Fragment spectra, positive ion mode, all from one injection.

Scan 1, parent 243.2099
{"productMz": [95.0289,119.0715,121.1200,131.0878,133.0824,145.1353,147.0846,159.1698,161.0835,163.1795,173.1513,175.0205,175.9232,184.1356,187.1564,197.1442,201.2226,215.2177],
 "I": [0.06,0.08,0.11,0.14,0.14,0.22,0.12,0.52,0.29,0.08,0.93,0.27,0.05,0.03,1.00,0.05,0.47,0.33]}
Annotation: Composition C18H27+; not identified further. A better scan would help confirm this. Much of the strong signal is not assigned to this ion. Retention 18.6 min.

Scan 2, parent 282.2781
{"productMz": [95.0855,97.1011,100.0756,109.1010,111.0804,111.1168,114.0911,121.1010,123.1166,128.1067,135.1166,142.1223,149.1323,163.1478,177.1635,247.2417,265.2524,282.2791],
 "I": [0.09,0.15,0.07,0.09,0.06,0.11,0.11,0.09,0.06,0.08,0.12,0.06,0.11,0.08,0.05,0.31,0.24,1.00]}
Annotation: A weak lead: FA 18:1 amide, C18H35NO, [M+H]+. Retention 18.6 min.
Fragment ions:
282.2791 C18H36NO+ (precursor)
265.2524 C18H33O+ (NH3 lost)
247.2417 C18H31+ (H2O + NH3 lost)
149.1323 C11H17+
142.1223 C8H16NO+
135.1166 C10H15+
128.1067 C7H14NO+
123.1166 C9H15+
121.1010 C9H13+
114.0911 C6H12NO+
111.1168 C8H15+
111.0804 C7H11O+
109.1010 C8H13+
100.0756 C5H10NO+
97.1011 C7H13+
95.0855 C7H11+

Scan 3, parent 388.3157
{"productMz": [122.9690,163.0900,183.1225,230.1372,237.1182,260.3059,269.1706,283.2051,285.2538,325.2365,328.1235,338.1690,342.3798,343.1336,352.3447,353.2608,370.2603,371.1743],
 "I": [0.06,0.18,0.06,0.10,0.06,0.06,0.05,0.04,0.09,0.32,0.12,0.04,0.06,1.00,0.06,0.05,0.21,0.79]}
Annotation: Ion formula probably C20H42N3O4+. A better scan would help confirm this. Much of the strong signal is not assigned to this ion. Retention 18.3 min.

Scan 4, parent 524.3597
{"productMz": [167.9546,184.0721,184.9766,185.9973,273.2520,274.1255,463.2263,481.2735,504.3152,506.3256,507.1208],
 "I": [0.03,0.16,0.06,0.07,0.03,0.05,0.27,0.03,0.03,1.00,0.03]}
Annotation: Ion formula probably C26H53NO7P+. Likely class: Glycerophospholipids. What was isolated is the M+2 isotope of that ion. Retention 18.8 min.

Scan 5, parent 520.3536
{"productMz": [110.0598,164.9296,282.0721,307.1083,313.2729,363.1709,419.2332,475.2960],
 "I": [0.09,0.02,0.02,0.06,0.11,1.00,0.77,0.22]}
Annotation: Tentatively bis(2,4-ditert-butylphenyl) ethyl phosphate, CCOP(=O)(Oc1ccc(C(C)(C)C)cc1C(C)(C)C)Oc1ccc(C(C)(C)C)cc1C(C)(C)C (C30H47O4P, [M+NH4]+). Retention 18.8 min.
Fragment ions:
475.2960 C28H44O4P+ (C2H7N lost)
419.2332 C24H36O4P+
363.1709 C20H28O4P+
307.1083 C16H20O4P+
Chance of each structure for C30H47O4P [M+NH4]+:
bis(2,4-ditert-butylphenyl) ethyl phosphate, CCOP(=O)(Oc1ccc(C(C)(C)C)cc1C(C)(C)C)Oc1ccc(C(C)(C)C)cc1C(C)(C)C 0.62
other 0.38

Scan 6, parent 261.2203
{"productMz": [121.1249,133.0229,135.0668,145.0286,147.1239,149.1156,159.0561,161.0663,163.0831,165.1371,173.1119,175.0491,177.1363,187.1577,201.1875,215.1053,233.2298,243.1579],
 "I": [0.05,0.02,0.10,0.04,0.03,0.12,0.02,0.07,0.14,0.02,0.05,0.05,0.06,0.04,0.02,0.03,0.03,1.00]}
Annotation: Composition C18H29O+; not identified further. A better scan would help confirm this. Much of the strong signal is not assigned to this ion. Retention 18.4 min.

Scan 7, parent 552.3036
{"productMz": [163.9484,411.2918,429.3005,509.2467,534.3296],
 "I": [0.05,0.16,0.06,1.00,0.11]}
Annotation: Composition C27H48NNaO7P+; not identified further. A better scan would help confirm this. Retention 18.8 min.

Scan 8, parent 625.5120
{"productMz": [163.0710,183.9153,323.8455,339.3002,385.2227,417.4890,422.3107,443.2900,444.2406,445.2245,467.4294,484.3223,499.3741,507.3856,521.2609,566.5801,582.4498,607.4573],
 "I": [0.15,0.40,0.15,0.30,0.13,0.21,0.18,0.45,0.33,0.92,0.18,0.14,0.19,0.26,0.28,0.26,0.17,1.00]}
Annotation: Ion formula probably C36H69N2O6+. This ion alone may not settle the call. Retention 18.9 min.

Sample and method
Source: Mus musculus
MS platform: LTQ Orbitrap Velos
Time: 1 days
Method: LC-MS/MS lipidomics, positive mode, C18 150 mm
Treatment: wild-type West Nile virus
Extract: MPLEx chloroform/methanol, lipid phase
Strain: C57BL/6J
Material: brain cortex
Title: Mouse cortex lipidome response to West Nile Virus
Keywords: omics, lipidomics, WNV
MassIVE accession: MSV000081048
